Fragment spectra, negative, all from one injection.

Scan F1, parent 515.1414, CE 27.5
191.0563 100 C7H11O6-
515.1411 34 precursor
135.0452 23 C8H7O2-
93.0346 21 C6H5O-
161.0244 16 C9H5O3-
179.0351 16 C9H7O4-
85.0295 7 C4H5O2-
96.9601 7
353.0873 6 C16H17O9-
87.0091 5 C3H3O3-
173.0457 5 C7H9O5-
111.0454 4
67.0191 4
59.0139 4
455.2162 3
71.0138 3
Which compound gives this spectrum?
Tentatively O=C(C=Cc1ccc(OC2OC(CO)C(O)C(O)C2O)c(O)c1)OC1CC(O)(C(=O)O)CC(O)C1O or a related isomer (C22H28O14, [M-H]-).
Possible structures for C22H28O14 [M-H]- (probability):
O=C(C=Cc1ccc(OC2OC(CO)C(O)C(O)C2O)c(O)c1)OC1CC(O)(C(=O)O)CC(O)C1O: 0.34
4-O-(4-O-glucopyranosylcaffeoyl)quinic acid, O=C(C=Cc1ccc(OC2OC(CO)C(O)C(O)C2O)c(O)c1)OC1C(O)CC(O)(C(=O)O)CC1O: 0.04
none of these: 0.62

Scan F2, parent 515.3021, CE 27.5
497.2919 100 C30H41O6-
92.1086 14
515.3009 11 precursor
59.0138 9 C2H3O2-
64.0719 5
Which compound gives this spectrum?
Tentative composition C30H43O7-.
Possible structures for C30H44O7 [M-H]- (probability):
Cucurbitacin D, CC(C)(O)C=CC(=O)C(C)(O)C1C(O)CC2(C)C3CC=C4C(CC(O)C(=O)C4(C)C)C3(C)C(=O)CC12C: 0.36
none of these: 0.64

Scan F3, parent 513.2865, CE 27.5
513.2868 100 precursor
85.0295 23 C4H5O2-
291.1974 20 C18H27O3-
59.0138 14 C2H3O2-
351.1988 14
57.0343 11 C3H5O-
495.2776 10
165.1286 5 C11H17O-
83.0504 3 C5H7O-
416.4762 2
471.0792 1
509.8387 1
362.0670 1
111.0448 1 C6H7O2-
367.2978 1
369.2615 1
51.0564 1
What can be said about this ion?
C30H41O7-; most likely C30H42O7 as [M-H]-. No structure assigned.

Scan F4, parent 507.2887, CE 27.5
59.0139 100 C2H3O2-
507.2863 69 precursor
471.3122 34 C29H43O5-
409.3124 28 C28H41O2-
92.1073 17
61.9884 13
145.0305 10 C9H5O2-
289.7418 8
202.8372 7
89.9807 7
What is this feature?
Tentative composition C29H44ClO5-.

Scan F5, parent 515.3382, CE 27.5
59.0139 100 C2H3O2-
152.9956 5
78.9590 2
Best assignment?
Tentative composition C31H47O6-.

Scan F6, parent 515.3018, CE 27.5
497.2919 100 C30H41O6-
515.3024 69 precursor
225.0923 18 C15H13O2-
122.0373 18 C7H6O2-•
83.0504 15 C5H7O-
93.0347 15 C6H5O-
67.0191 12 C4H3O-
481.2613 11 C29H37O6-
121.0297 10 C7H5O2-
337.1813 8 C22H25O3-
81.0345 7 C5H5O-
111.0453 5 C6H7O2-
123.0449 5 C7H7O2-
85.0298 4
487.3058 4
321.1866 3
353.2125 3
What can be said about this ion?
C30H43O7-; most likely C30H44O7 as [M-H]-. No structure assigned.
Possible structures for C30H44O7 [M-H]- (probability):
COC1CC(OC2CCC3(C)C(CCC4C3CCC3(C)C(C5=CC(=O)OC5)=CCC43O)C2)OC(C)C1O: 0.11
Adynerin, COC1CC(OC2CCC3(C)C(CCC45OC46CCC(C4=CC(=O)OC4)C6(C)CCC35)C2)OC(C)C1O: 0.05
COC1CC(OC2CCC3(C)C(CCC4C5C(O)C=C(C6=CC(=O)OC6)C5(C)CCC43)C2)OC(C)C1O: 0.04
none of these: 0.80

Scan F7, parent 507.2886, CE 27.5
507.2881 100 precursor
59.0139 82 C2H3O2-
145.0298 48 C9H5O2-
61.9884 17
471.3109 10 C29H43O5-
100.8516 9
447.3165 7
135.1190 7
Best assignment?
Tentative composition C29H44ClO5-.

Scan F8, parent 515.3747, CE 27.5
455.3542 100 C30H47O3-
456.3556 2
Annotation?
Tentative composition C32H51O5-.

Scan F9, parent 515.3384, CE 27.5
59.0139 100 C2H3O2-
469.3330 7 C30H45O4-
82.9541 3
What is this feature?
Tentative composition C31H47O6-. Class: Steroids and steroid derivatives.

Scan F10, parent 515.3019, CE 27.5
497.2917 100 C30H41O6-
225.0924 15 C15H13O2-
337.1812 10 C22H25O3-
481.2596 9 C29H37O6-
83.0503 5 C5H7O-
67.0190 4
321.1858 3
213.0925 2
226.1003 2
Best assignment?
C30H43O7-; most likely C30H44O7 as [M-H]-. No structure assigned.
Possible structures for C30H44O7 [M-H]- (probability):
COC1CC(OC2CCC3(C)C(CCC4C3CCC3(C)C(C5=CC(=O)OC5)=CCC43O)C2)OC(C)C1O: 0.11
Adynerin, COC1CC(OC2CCC3(C)C(CCC45OC46CCC(C4=CC(=O)OC4)C6(C)CCC35)C2)OC(C)C1O: 0.05
COC1CC(OC2CCC3(C)C(CCC4C5C(O)C=C(C6=CC(=O)OC6)C5(C)CCC43)C2)OC(C)C1O: 0.04
none of these: 0.80

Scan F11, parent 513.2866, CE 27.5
85.0295 100 C4H5O2-
513.2866 67 precursor
57.0345 26 C3H5O-
161.0609 26 C10H9O2-
351.1975 14 C23H27O3-
175.0766 11 C11H11O2-
84.0217 9
117.0711 8 C9H9-
55.0189 6 C3H3O-
495.2764 6 C30H39O6-
83.0140 5 C4H3O2-
333.1863 4
147.0819 3
160.0534 2
Annotation?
Tentative composition C30H41O7-.

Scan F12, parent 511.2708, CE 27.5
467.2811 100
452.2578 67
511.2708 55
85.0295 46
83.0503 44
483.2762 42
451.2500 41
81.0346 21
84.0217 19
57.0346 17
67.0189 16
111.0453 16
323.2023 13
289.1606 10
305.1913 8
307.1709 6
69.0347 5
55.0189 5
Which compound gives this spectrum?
Mass differences fit CO to 483.2762, CO2 to 467.2811, C2H4O2 to 451.2500. Formula candidates: C30H39O7-, score 0.70. Top candidate: [M-H]- of C30H40O7. Assuming C30H39O7-: fragments: 483.2762 C29H39O6-, 467.2811 C29H39O5-, 451.2500 C28H35O5-, 323.2023 C22H27O2-, 307.1709 C21H23O2-, 305.1913 C22H25O-, 289.1606 C21H21O-, 111.0453 C6H7O2-, 85.0295 C4H5O2-, 83.0503 C5H7O-, 81.0346 C5H5O-, 69.0347 C4H5O-, 67.0189 C4H3O-, 57.0346 C3H5O-, 55.0189 C3H3O-. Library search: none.

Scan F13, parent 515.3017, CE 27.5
497.2916 100 C30H41O6-
225.0923 15 C15H13O2-
337.1815 9 C22H25O3-
481.2593 8 C29H37O6-
515.3028 6 precursor
465.2652 5 C29H37O5-
83.0506 4 C5H7O-
84.0218 4
321.1862 4
111.0451 3
85.0298 3
93.0347 2
181.1022 2
211.0764 2
226.0994 2
Identity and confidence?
C30H43O7-; most likely C30H44O7 as [M-H]-. No structure assigned.
Possible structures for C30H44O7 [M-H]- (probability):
COC1CC(OC2CCC3(C)C(CCC4C3CCC3(C)C(C5=CC(=O)OC5)=CCC43O)C2)OC(C)C1O: 0.11
Adynerin, COC1CC(OC2CCC3(C)C(CCC45OC46CCC(C4=CC(=O)OC4)C6(C)CCC35)C2)OC(C)C1O: 0.05
COC1CC(OC2CCC3(C)C(CCC4C5C(O)C=C(C6=CC(=O)OC6)C5(C)CCC43)C2)OC(C)C1O: 0.04
none of these: 0.80

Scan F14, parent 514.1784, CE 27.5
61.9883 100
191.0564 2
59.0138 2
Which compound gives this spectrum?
Formula candidates: C19H32NO15-, score 0.75; C20H36NO10S2-, score 0.13. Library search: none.

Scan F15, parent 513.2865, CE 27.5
85.0295 100 C4H5O2-
513.2863 85 precursor
57.0345 29 C3H5O-
161.0610 26 C10H9O2-
351.1973 23 C23H27O3-
84.0216 11
175.0766 11 C11H11O2-
117.0710 10 C9H9-
495.2737 7
333.1862 7 C23H25O2-
55.0189 6 C3H3O-
83.0139 5 C4H3O2-
160.0526 2
369.2082 2
Best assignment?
Tentative composition C30H41O7-.

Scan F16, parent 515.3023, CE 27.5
497.2920 100 C30H41O6-
225.0926 16 C15H13O2-
337.1821 11 C22H25O3-
481.2602 7 C29H37O6-
84.0217 5
321.1867 4 C22H25O2-
465.2643 4
83.0502 4
515.3036 3 precursor
85.0296 3
226.1000 2
111.0450 2
353.2135 2
211.0760 2
What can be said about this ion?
C30H43O7-; most likely C30H44O7 as [M-H]-. No structure assigned.
Possible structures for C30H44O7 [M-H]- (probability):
COC1CC(OC2CCC3(C)C(CCC4C3CCC3(C)C(C5=CC(=O)OC5)=CCC43O)C2)OC(C)C1O: 0.11
Adynerin, COC1CC(OC2CCC3(C)C(CCC45OC46CCC(C4=CC(=O)OC4)C6(C)CCC35)C2)OC(C)C1O: 0.05
COC1CC(OC2CCC3(C)C(CCC4C5C(O)C=C(C6=CC(=O)OC6)C5(C)CCC43)C2)OC(C)C1O: 0.04
none of these: 0.80

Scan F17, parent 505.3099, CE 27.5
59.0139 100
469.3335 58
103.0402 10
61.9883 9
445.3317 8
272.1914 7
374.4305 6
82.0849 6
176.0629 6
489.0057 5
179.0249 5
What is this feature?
Mass differences fit HCl to 469.3335. Low-mass fragments fit 103.0402 C4H7O3-, 59.0139 C2H3O2-. No formula scored well. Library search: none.

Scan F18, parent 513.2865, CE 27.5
513.2864 100 precursor
85.0296 25 C4H5O2-
291.1971 21 C18H27O3-
59.0140 21 C2H3O2-
495.2764 16 C30H39O6-
351.1977 12 C23H27O3-
57.0343 11 C3H5O-
165.1287 7 C11H17O-
121.0294 6 C7H5O2-
83.0505 5 C5H7O-
92.1011 2
469.2974 2 C29H41O5-
84.0216 2
123.0454 2 C7H7O2-
81.0347 1 C5H5O-
111.0451 1 C6H7O2-
119.0506 1 C8H7O-
307.2075 1 C22H27O-
Annotation?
Tentative composition C30H41O7-.

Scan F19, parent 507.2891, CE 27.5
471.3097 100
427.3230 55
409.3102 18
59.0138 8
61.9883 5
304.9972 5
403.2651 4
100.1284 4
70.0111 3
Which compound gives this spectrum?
Mass differences fit HPO3 to 427.3230. Low-mass fragments fit 59.0138 C2H3O2-. No formula scored well. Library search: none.

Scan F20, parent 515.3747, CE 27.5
455.3541 100 C30H47O3-
What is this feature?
Tentative composition C32H51O5-.

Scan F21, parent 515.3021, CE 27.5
497.2920 100 C30H41O6-
225.0924 14 C15H13O2-
337.1810 9 C22H25O3-
481.2608 7 C29H37O6-
321.1874 4
83.0503 3
85.0297 2
Annotation?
C30H43O7-; most likely C30H44O7 as [M-H]-. No structure assigned.
Possible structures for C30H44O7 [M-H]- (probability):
COC1CC(OC2CCC3(C)C(CCC4C3CCC3(C)C(C5=CC(=O)OC5)=CCC43O)C2)OC(C)C1O: 0.11
Adynerin, COC1CC(OC2CCC3(C)C(CCC45OC46CCC(C4=CC(=O)OC4)C6(C)CCC35)C2)OC(C)C1O: 0.05
COC1CC(OC2CCC3(C)C(CCC4C5C(O)C=C(C6=CC(=O)OC6)C5(C)CCC43)C2)OC(C)C1O: 0.04
none of these: 0.80

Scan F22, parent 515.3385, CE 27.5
59.0139 100 C2H3O2-
455.3149 12
469.3317 4
423.3285 2
Annotation?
Tentative composition C31H47O6-.

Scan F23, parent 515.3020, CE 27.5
497.2921 100 C30H41O6-
515.3022 73 precursor
83.0503 30 C5H7O-
85.0296 19 C4H5O2-
225.0925 15 C15H13O2-
111.0453 13 C6H7O2-
81.0346 12 C5H5O-
471.3120 11 C29H43O5-
337.1809 9 C22H25O3-
325.2168 8 C22H29O2-
67.0190 8 C4H3O-
84.0218 8
481.2622 7
57.0345 5 C3H5O-
69.0347 5 C4H5O-
59.0139 5 C2H3O2-
83.0141 4 C4H3O2-
93.0346 4 C6H5O-
What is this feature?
C30H43O7-; most likely C30H44O7 as [M-H]-. No structure assigned.
Possible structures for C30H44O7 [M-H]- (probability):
COC1CC(OC2CCC3(C)C(CCC4C3CCC3(C)C(C5=CC(=O)OC5)=CCC43O)C2)OC(C)C1O: 0.11
Adynerin, COC1CC(OC2CCC3(C)C(CCC45OC46CCC(C4=CC(=O)OC4)C6(C)CCC35)C2)OC(C)C1O: 0.05
COC1CC(OC2CCC3(C)C(CCC4C5C(O)C=C(C6=CC(=O)OC6)C5(C)CCC43)C2)OC(C)C1O: 0.04
none of these: 0.80

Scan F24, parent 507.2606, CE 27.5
507.2608 100 precursor
345.2076 63 C21H29O4-
87.0088 43 C3H3O3-
347.2235 26 C21H31O4-
287.2019 20 C19H27O2-
71.0138 20 C3H3O2-
123.0816 19 C8H11O-
344.1996 15 C21H28O4-•
85.0295 13 C4H5O2-
101.0244 12 C4H5O3-
59.0139 11 C2H3O2-
97.0659 11 C6H9O-
113.0245 8 C5H5O3-
73.0295 8 C3H5O2-
159.0302 8 C6H7O5-
269.1909 5 C19H25O-
315.1971 4 C20H27O3-
111.0086 4 C5H3O3-
Annotation?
Tentative composition C27H39O9-.

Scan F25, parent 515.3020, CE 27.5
497.2917 100 C30H41O6-
225.0924 16 C15H13O2-
337.1812 11 C22H25O3-
481.2599 9 C29H37O6-
83.0503 4
321.1867 4
67.0190 3
213.0930 3
226.0992 2
515.3050 2 precursor
Best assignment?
C30H43O7-; most likely C30H44O7 as [M-H]-. No structure assigned.
Possible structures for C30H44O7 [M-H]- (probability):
COC1CC(OC2CCC3(C)C(CCC4C3CCC3(C)C(C5=CC(=O)OC5)=CCC43O)C2)OC(C)C1O: 0.11
Adynerin, COC1CC(OC2CCC3(C)C(CCC45OC46CCC(C4=CC(=O)OC4)C6(C)CCC35)C2)OC(C)C1O: 0.05
COC1CC(OC2CCC3(C)C(CCC4C5C(O)C=C(C6=CC(=O)OC6)C5(C)CCC43)C2)OC(C)C1O: 0.04
none of these: 0.80

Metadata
Organism listed for the study: Crataegus pinnatifida
Instrument: Q Exactive
Project: Reference metabolome of Crataegus pinnatifida, several tissues, redundant spectra removed
